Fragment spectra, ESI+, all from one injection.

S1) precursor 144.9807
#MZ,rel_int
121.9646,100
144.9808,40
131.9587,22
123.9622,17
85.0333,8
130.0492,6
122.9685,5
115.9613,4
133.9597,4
Likely inorganic or metal-containing ion. tR 10.8 min.

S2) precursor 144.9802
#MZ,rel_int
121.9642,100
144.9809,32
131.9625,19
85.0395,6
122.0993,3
Tentative composition C2H7ClO3P+. A better scan would help confirm this. Some main peaks are unassigned, so the spectrum may be mixed. tR 10.8 min.

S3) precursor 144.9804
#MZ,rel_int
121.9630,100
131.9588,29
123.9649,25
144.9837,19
Tentative composition C2H7ClO3P+. A better scan would help confirm this. Some main peaks are unassigned, so the spectrum may be mixed. tR 10.8 min.

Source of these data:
Organism: Citrus sinensis
Instrument: maXis 4G
Strain: Valencia orange
Extract: ethanol
Material: leaf
Data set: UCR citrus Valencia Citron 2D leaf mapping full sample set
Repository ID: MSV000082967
